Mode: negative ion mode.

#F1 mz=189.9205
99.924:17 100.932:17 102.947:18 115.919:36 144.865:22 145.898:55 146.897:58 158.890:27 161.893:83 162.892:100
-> Likely inorganic or metal-containing ion. RT = 1576 s Collision energy 21.5.

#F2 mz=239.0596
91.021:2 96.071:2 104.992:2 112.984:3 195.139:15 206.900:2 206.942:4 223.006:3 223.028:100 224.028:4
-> Ranked ion formulas (unconfirmed): C8H15O6S-, score 0.16. RT = 1576 s Collision energy 21.5.

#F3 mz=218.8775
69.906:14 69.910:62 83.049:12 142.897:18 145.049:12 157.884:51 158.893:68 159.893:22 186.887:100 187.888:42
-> Likely inorganic or metal-containing ion. RT = 1577 s Collision energy 21.5.

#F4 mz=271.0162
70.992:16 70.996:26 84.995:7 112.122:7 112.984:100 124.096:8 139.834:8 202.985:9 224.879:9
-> Likely inorganic or metal-containing ion. This scan alone may not settle the call. The spectrum may be mixed. RT = 1577 s Collision energy 21.5.

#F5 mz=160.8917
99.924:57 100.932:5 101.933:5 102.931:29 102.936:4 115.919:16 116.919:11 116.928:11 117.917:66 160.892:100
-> Likely inorganic or metal-containing ion. The spectrum may be mixed. RT = 1577 s Collision energy 21.5.

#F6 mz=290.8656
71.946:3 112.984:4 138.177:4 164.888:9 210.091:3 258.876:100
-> Likely inorganic or metal-containing ion. This scan alone may not settle the call. RT = 1577 s Collision energy 21.5.

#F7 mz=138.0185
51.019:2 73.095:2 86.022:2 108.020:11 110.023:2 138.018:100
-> Likely inorganic or metal-containing ion. This scan alone may not settle the call. RT = 1577 s Collision energy 21.5.

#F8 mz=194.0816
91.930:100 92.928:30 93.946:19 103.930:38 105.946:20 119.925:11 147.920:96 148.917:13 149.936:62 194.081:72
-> Likely inorganic or metal-containing ion. The spectrum may be mixed. RT = 1577 s Collision energy 21.5.

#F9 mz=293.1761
70.042:20 70.046:10 71.012:8 112.984:9 166.891:5 220.147:8 221.154:72[C14H21O2- (loss of C3H4O2)] 236.105:100[C13H16O4-•] 260.878:33 293.176:46[precursor]
-> Ion C17H25O4-, likely [M-H]- of C17H26O4; structure open. This scan alone may not settle the call. RT = 1578 s Collision energy 21.5.

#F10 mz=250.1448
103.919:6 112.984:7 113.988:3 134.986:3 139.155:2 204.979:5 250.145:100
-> Likely inorganic or metal-containing ion. The spectrum may be mixed. RT = 1578 s Collision energy 21.5.

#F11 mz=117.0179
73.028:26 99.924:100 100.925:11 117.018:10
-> Likely inorganic or metal-containing ion. The spectrum may be mixed. RT = 1578 s Collision energy 21.5.

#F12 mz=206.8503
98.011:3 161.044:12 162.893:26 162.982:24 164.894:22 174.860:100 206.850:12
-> Likely inorganic or metal-containing ion. The spectrum may be mixed. RT = 1578 s Collision energy 21.5.

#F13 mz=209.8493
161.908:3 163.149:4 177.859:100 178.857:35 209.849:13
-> Likely inorganic or metal-containing ion. RT = 1578 s Collision energy 21.5.

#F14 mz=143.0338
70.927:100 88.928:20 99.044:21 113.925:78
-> Likely inorganic or metal-containing ion. This scan alone may not settle the call. The spectrum may be mixed. RT = 1578 s Collision energy 21.5.

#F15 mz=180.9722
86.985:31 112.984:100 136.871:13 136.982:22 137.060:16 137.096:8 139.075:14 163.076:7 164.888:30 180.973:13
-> Likely inorganic or metal-containing ion. The spectrum may be mixed. RT = 1578 s Collision energy 21.5.

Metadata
Source: Solanum lycopersicum
Instrument: Thermo Q Exactive Plus Orbitrap
Study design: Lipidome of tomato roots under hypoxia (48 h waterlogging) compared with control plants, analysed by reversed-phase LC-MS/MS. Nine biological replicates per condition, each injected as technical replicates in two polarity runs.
Material: roots
Method: C30 reversed phase, negative mode
Strain: Moneymaker
Treatment: control (no waterlogging)
Extract: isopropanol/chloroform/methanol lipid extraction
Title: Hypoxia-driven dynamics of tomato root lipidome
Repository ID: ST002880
